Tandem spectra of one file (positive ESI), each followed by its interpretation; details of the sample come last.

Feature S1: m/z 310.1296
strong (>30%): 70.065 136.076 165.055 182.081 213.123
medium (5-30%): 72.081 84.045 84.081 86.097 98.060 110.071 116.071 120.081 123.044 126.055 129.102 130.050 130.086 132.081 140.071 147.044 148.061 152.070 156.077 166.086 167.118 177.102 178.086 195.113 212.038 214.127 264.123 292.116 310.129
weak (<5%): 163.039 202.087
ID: Tentative composition C15H20NO6+. Elutes at 0.6 min.
Assigned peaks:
- 70.065: C4H8N+
- 72.081: C4H10N+
- 84.045: C4H6NO+
- 84.081: C5H10N+
- 86.097: C5H12N+
- 98.060: C5H8NO+
- 116.071: C5H10NO2+
- 120.081: C8H10N+
- 123.044: C7H7O2+
- 126.055: C6H8NO2+
- 130.050: C5H8NO3+
- 130.086: C6H12NO2+
- 132.081: C9H10N+
- 136.076: C8H10NO+
- 140.071: C7H10NO2+
- 147.044: C9H7O2+
- 148.061: C5H10NO4+
- 152.070: C8H10NO2+
- 163.039: C9H7O3+
- 165.055: C9H9O3+
- 166.086: C9H12NO2+
- 178.086: C10H12NO2+
- 182.081: C9H12NO3+
- 202.087: C12H12NO2+
- 264.123: C14H18NO4+ (loss of CH2O2)
- 310.129: C15H20NO6+ precursor

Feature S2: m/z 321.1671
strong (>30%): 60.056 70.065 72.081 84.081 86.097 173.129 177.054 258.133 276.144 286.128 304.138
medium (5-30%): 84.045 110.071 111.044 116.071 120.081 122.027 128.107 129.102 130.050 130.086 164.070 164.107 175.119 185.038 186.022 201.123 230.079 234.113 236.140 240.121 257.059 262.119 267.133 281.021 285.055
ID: Tentative composition C13H25N2O7+. This scan alone may not settle the call. Elutes at 0.6 min.
Assigned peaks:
- 70.065: C4H8N+
- 72.081: C4H10N+
- 84.045: C4H6NO+
- 84.081: C5H10N+
- 86.097: C5H12N+
- 111.044: C6H7O2+
- 116.071: C5H10NO2+
- 120.081: C8H10N+
- 128.107: C7H14NO+
- 129.102: C6H13N2O+
- 130.050: C5H8NO3+
- 130.086: C6H12NO2+
- 164.070: C9H10NO2+
- 164.107: C10H14NO+
- 173.129: C8H17N2O2+
- 177.054: C10H9O3+
- 201.123: C9H17N2O3+
- 230.079: C10H14O6+•
- 258.133: C12H20NO5+ (loss of CH5NO2)
- 267.133: C13H19N2O4+ (loss of 3 H2O)
- 276.144: C12H22NO6+ (loss of CH3NO)
- 286.128: C13H20NO6+ (loss of H2O + NH3)
- 304.138: C13H22NO7+ (loss of NH3)

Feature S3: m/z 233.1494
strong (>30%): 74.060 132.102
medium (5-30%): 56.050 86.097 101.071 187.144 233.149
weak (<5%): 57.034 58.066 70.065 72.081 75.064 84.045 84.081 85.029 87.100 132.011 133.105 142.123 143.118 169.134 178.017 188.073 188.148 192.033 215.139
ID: Ion C10H21N2O4+, likely [M+H]+ of C10H20N2O4; structure open. Likely class: Carboxylic acids and derivatives. Elutes at 0.6 min.
Structure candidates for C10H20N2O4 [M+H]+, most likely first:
- Threonylleucine, CC(C)CC(NC(=O)C(N)C(C)O)C(=O)O: 0.30
- Thr-Ile, CCC(C)C(NC(=O)C(N)C(C)O)C(=O)O: 0.10
- something else: 0.60
Assigned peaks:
- 56.050: C3H6N+
- 74.060: C3H8NO+
- 85.029: C4H5O2+
- 86.097: C5H12N+
- 101.071: C4H9N2O+
- 132.102: C6H14NO2+
- 187.144: C9H19N2O2+ (loss of CH2O2)
- 215.139: C10H19N2O3+ (loss of H2O)
- 233.149: C10H21N2O4+ precursor

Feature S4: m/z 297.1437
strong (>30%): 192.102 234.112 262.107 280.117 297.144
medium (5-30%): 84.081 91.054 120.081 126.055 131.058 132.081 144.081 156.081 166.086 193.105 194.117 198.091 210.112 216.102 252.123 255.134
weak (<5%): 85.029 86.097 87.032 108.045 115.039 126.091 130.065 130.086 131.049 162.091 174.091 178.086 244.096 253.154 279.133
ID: Tentative composition C14H21N2O5+. Likely class: Carboxylic acids and derivatives. This scan alone may not settle the call. Elutes at 0.6 min.
Assigned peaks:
- 84.081: C5H10N+
- 86.097: C5H12N+
- 91.054: C7H7+
- 120.081: C8H10N+
- 126.055: C6H8NO2+
- 130.065: C9H8N+
- 130.086: C6H12NO2+
- 132.081: C9H10N+
- 144.081: C10H10N+
- 156.081: C11H10N+
- 162.091: C10H12NO+
- 166.086: C9H12NO2+
- 178.086: C10H12NO2+
- 192.102: C11H14NO2+
- 194.117: C11H16NO2+
- 198.091: C13H12NO+ (loss of CH9NO4)
- 210.112: C11H16NO3+ (loss of C3H5NO2)
- 216.102: C13H14NO2+ (loss of CH7NO3)
- 234.112: C13H16NO3+ (loss of CH5NO2)
- 244.096: C14H14NO3+ (loss of 2 H2O + NH3)
- 252.123: C13H18NO4+ (loss of CH3NO)
- 255.134: C12H19N2O4+ (loss of C2H2O)
- 262.107: C14H16NO4+ (loss of H2O + NH3)
- 279.133: C14H19N2O4+ (loss of H2O)
- 280.117: C14H18NO5+ (loss of NH3)
- 297.144: C14H21N2O5+ precursor

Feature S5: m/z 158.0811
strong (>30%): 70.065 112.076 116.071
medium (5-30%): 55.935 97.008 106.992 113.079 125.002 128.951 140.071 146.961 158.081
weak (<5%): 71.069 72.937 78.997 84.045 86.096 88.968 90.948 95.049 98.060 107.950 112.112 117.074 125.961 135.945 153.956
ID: [M+H]+ of C7H11NO3, probably N-acetylproline, CC(=O)N1CCCC1C(=O)O. Elutes at 0.6 min.
Structure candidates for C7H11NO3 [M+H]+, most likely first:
- N-acetylproline, CC(=O)N1CCCC1C(=O)O: 0.71
- something else: 0.29
Assigned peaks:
- 70.065: C4H8N+ pyrrolinium (proline/pyrrolidine immonium)
- 112.076: C6H10NO+ (loss of CH2O2)
- 116.071: C5H10NO2+ (loss of C2H2O)
- 140.071: C7H10NO2+ (loss of H2O)
- 158.081: C7H12NO3+ precursor

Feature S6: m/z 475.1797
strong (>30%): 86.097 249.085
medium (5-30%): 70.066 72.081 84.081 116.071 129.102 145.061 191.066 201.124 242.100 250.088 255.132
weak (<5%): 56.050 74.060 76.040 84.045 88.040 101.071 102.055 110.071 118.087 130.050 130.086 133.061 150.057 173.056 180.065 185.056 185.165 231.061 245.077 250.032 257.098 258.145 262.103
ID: Fragments with one fitting formula: 145.061 C5H9N2O3+, 129.102 C6H13N2O+, 116.071 C5H10NO2+, 86.097 C5H12N+, 84.081 C5H10N+, 72.081 C4H10N+, 70.066 C4H8N+. Formula: undetermined. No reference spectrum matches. Elutes at 0.6 min.

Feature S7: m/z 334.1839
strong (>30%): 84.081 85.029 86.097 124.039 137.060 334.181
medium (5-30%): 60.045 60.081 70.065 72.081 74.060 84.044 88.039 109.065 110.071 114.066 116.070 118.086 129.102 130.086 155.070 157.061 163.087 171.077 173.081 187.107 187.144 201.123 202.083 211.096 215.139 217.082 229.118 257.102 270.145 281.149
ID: Fragments with one fitting formula: 171.077 C7H11N2O3+, 157.061 C6H9N2O3+, 129.102 C6H13N2O+, 118.086 C5H12NO2+, 116.070 C5H10NO2+, 110.071 C5H8N3+, 109.065 C7H9O+, 88.039 C3H6NO2+, 86.097 C5H12N+, 85.029 C4H5O2+, 84.081 C5H10N+, 84.044 C4H6NO+, 74.060 C3H8NO+, 72.081 C4H10N+, 70.065 C4H8N+, 60.081 C3H10N+, 60.045 C2H6NO+. Candidate ion formulas, none certain: C19H28NO2S+ (score 0.23, explains 68%). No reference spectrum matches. Elutes at 0.6 min.

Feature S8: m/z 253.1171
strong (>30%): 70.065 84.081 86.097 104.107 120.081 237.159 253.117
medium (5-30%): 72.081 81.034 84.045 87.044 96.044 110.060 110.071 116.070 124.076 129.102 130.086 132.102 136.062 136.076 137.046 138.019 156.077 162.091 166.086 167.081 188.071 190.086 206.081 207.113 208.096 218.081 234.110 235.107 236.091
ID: Tentative composition C12H17N2O4+. Elutes at 0.6 min.
Assigned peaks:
- 70.065: C4H8N+
- 72.081: C4H10N+
- 81.034: C5H5O+
- 84.045: C4H6NO+
- 84.081: C5H10N+
- 86.097: C5H12N+
- 87.044: C4H7O2+
- 96.044: C5H6NO+
- 110.060: C6H8NO+
- 116.070: C5H10NO2+
- 120.081: C8H10N+
- 124.076: C7H10NO+
- 129.102: C6H13N2O+
- 130.086: C6H12NO2+
- 132.102: C6H14NO2+
- 136.076: C8H10NO+
- 138.019: C6H4NO3+
- 162.091: C10H12NO+ (loss of C2H5NO3)
- 166.086: C9H12NO2+ (loss of C3H5NO2)
- 167.081: C8H11N2O2+ (loss of C4H6O2)
- 188.071: C11H10NO2+ (loss of CH7NO2)
- 190.086: C11H12NO2+ (loss of CH5NO2)
- 206.081: C11H12NO3+ (loss of CH5NO)
- 207.113: C11H15N2O2+ (loss of CH2O2)
- 218.081: C12H12NO3+ (loss of H2O + NH3)
- 235.107: C12H15N2O3+ (loss of H2O)
- 236.091: C12H14NO4+ (loss of NH3)
- 253.117: C12H17N2O4+ precursor

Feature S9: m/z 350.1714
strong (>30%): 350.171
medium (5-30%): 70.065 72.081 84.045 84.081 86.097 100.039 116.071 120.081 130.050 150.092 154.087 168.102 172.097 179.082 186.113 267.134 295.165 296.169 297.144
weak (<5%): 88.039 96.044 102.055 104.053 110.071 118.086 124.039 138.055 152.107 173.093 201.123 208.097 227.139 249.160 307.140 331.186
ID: Tentative composition C17H24N3O5+. Elutes at 0.6 min.
Assigned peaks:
- 70.065: C4H8N+
- 72.081: C4H10N+
- 84.045: C4H6NO+
- 84.081: C5H10N+
- 86.097: C5H12N+
- 88.039: C3H6NO2+
- 96.044: C5H6NO+
- 100.039: C4H6NO2+
- 102.055: C4H8NO2+
- 110.071: C5H8N3+
- 116.071: C5H10NO2+
- 118.086: C5H12NO2+
- 120.081: C8H10N+
- 124.039: C6H6NO2+
- 130.050: C5H8NO3+
- 138.055: C7H8NO2+
- 150.092: C9H12NO+
- 152.107: C9H14NO+
- 154.087: C8H12NO2+
- 168.102: C9H14NO2+
- 172.097: C8H14NO3+
- 173.093: C7H13N2O3+
- 179.082: C9H11N2O2+
- 186.113: C9H16NO3+
- 201.123: C9H17N2O3+
- 208.097: C11H14NO3+
- 227.139: C11H19N2O3+
- 249.160: C14H21N2O2+
- 267.134: C13H19N2O4+ (loss of C4H5NO)
- 295.165: C15H23N2O4+ (loss of C2HNO)
- 297.144: C14H21N2O5+ (loss of C3H3N)
- 350.171: C17H24N3O5+ precursor

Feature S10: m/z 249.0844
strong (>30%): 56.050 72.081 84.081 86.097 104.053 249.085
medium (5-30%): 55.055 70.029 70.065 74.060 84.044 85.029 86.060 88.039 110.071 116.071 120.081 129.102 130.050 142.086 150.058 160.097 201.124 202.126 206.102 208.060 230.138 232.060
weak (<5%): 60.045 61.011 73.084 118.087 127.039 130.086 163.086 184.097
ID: Ion C10H14N2NaO4+, likely [M+Na]+ of C10H14N2O4; structure open. This ion alone may not settle the call. Elutes at 0.6 min.
Assigned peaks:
- 55.055: C4H7+
- 56.050: C3H6N+
- 70.029: C3H4NO+
- 70.065: C4H8N+
- 72.081: C4H10N+
- 74.060: C3H8NO+
- 84.044: C4H6NO+
- 84.081: C5H10N+
- 85.029: C4H5O2+
- 86.060: C4H8NO+
- 86.097: C5H12N+
- 88.039: C3H6NO2+
- 116.071: C5H10NO2+
- 120.081: C8H10N+
- 129.102: C6H13N2O+
- 130.050: C5H8NO3+
- 142.086: C7H12NO2+
- 163.086: C9H11N2O+ (loss of CH3NaO3)
- 184.097: C9H14NO3+ (loss of CNNaO)
- 208.060: C10H10NO4+ (loss of H4NNa)
- 249.085: C10H14N2NaO4+ precursor

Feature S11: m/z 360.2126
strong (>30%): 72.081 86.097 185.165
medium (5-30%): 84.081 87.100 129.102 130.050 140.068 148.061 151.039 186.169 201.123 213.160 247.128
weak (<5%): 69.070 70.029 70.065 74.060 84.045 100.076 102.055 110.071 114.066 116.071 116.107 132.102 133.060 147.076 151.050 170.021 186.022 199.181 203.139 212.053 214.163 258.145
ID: [M+H]+ of C16H29N3O6; a weak lead is Ile-Val-Glu, CCC(C)C(N)C(=O)NC(C(=O)NC(CCC(=O)O)C(=O)O)C(C)C or something close to it. Likely class: Polypeptides. Elutes at 0.6 min.
Structure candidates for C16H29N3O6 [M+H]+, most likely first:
- Leu-Val-Glu, CC(C)CC(N)C(=O)NC(C(=O)NC(CCC(=O)O)C(=O)O)C(C)C: 0.18
- Ile-Val-Glu, CCC(C)C(N)C(=O)NC(C(=O)NC(CCC(=O)O)C(=O)O)C(C)C: 0.09
- Val-Leu-Glu, CC(C)CC(NC(=O)C(N)C(C)C)C(=O)NC(CCC(=O)O)C(=O)O: 0.04
- something else: 0.69
Assigned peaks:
- 70.065: C4H8N+
- 72.081: C4H10N+
- 84.081: C5H10N+
- 86.097: C5H12N+
- 116.071: C5H10NO2+
- 129.102: C6H13N2O+
- 130.050: C5H8NO3+
- 148.061: C5H10NO4+
- 151.039: C8H7O3+
- 185.165: C10H21N2O+
- 201.123: C9H17N2O3+
- 213.160: C11H21N2O2+
- 247.128: C10H19N2O5+

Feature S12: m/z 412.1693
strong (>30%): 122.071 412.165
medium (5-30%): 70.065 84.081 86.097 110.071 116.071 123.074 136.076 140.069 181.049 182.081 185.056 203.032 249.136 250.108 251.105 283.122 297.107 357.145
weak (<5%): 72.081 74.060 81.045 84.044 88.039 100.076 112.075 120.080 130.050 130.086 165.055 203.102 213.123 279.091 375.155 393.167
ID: Fragments with one fitting formula: 122.071 C6H8N3+, 116.071 C5H10NO2+, 110.071 C5H8N3+, 86.097 C5H12N+, 84.081 C5H10N+, 70.065 C4H8N+. Formula: undetermined. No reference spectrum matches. Elutes at 0.6 min.

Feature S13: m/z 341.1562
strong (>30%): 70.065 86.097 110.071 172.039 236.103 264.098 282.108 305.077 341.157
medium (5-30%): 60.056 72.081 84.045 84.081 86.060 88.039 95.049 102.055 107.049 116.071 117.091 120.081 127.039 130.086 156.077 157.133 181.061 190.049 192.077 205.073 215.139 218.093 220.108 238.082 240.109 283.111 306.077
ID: Fragments with one fitting formula: 156.077 C6H10N3O2+, 120.081 C8H10N+, 116.071 C5H10NO2+, 110.071 C5H8N3+, 107.049 C7H7O+, 102.055 C4H8NO2+, 95.049 C6H7O+, 88.039 C3H6NO2+, 86.097 C5H12N+, 86.060 C4H8NO+, 84.081 C5H10N+, 84.045 C4H6NO+, 72.081 C4H10N+, 70.065 C4H8N+. Formula: undetermined. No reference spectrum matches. Elutes at 0.7 min.

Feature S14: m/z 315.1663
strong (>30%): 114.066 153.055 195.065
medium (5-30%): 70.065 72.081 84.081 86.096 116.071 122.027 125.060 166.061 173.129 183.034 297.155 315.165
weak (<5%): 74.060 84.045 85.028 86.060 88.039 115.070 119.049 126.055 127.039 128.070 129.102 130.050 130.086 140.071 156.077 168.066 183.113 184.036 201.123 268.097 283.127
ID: Tentative composition C13H23N4O5+. This ion alone may not settle the call. Elutes at 0.7 min.
Assigned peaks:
- 70.065: C4H8N+
- 72.081: C4H10N+
- 84.081: C5H10N+
- 86.096: C5H12N+
- 114.066: C4H8N3O+
- 125.060: C7H9O2+
- 153.055: C8H9O3+
- 166.061: C7H8N3O2+
- 173.129: C8H17N2O2+
- 195.065: C10H11O4+
- 297.155: C13H21N4O4+ (loss of H2O)
- 315.165: C13H23N4O5+ precursor

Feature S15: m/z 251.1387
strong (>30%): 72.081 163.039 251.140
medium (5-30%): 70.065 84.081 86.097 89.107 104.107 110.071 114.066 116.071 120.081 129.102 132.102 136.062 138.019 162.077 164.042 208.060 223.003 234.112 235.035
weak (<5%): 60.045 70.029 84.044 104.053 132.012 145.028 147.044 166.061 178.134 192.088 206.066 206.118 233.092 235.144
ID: [M+H]+ of C13H18N2O3; best candidate, uncertain: Caffeoyl putrescin, NCCCCNC(=O)C=Cc1ccc(O)c(O)c1. Likely class: Cinnamic acids and derivatives. Elutes at 0.7 min.
Structure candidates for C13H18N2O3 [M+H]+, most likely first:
- Caffeoyl putrescin, NCCCCNC(=O)C=Cc1ccc(O)c(O)c1: 0.68
- something else: 0.32
Assigned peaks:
- 70.029: C3H4NO+
- 70.065: C4H8N+
- 72.081: C4H10N+
- 84.044: C4H6NO+
- 84.081: C5H10N+
- 86.097: C5H12N+
- 89.107: C4H13N2+
- 104.107: C5H14NO+
- 120.081: C8H10N+
- 129.102: C6H13N2O+
- 132.102: C6H14NO2+
- 138.019: C6H4NO3+
- 163.039: C9H7O3+ (loss of C4H12N2)
- 206.118: C12H16NO2+ (loss of CH3NO)
- 234.112: C13H16NO3+ (loss of NH3)
- 251.140: C13H19N2O3+ precursor

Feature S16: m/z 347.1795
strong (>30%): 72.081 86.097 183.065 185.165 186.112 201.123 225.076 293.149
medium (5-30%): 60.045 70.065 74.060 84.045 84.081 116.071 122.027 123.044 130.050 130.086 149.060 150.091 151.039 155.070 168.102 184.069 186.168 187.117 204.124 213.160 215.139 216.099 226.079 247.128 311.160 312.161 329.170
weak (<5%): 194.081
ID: Tentative composition C15H27N2O7+. This scan alone may not settle the call. Elutes at 0.7 min.
Assigned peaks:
- 60.045: C2H6NO+
- 70.065: C4H8N+
- 72.081: C4H10N+
- 74.060: C3H8NO+
- 84.045: C4H6NO+
- 84.081: C5H10N+
- 86.097: C5H12N+
- 116.071: C5H10NO2+
- 123.044: C7H7O2+
- 130.050: C5H8NO3+
- 130.086: C6H12NO2+
- 149.060: C9H9O2+
- 150.091: C9H12NO+
- 151.039: C8H7O3+
- 155.070: C8H11O3+
- 168.102: C9H14NO2+
- 183.065: C9H11O4+
- 185.165: C10H21N2O+
- 186.112: C9H16NO3+
- 201.123: C9H17N2O3+
- 204.124: C9H18NO4+
- 213.160: C11H21N2O2+
- 215.139: C10H19N2O3+
- 247.128: C10H19N2O5+
- 293.149: C15H21N2O4+ (loss of 3 H2O)
- 311.160: C15H23N2O5+ (loss of 2 H2O)
- 329.170: C15H25N2O6+ (loss of H2O)

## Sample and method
Species: Mus musculus
MS platform: Q Exactive
Study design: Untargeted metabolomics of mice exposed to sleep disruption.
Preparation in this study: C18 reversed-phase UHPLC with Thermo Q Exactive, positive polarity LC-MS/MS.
Strain: C57BL/6N
Method: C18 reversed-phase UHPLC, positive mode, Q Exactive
Treatment: sleep disruption (group not specified)
Study: ONR MouseStudy
Keywords: Sleep disruption
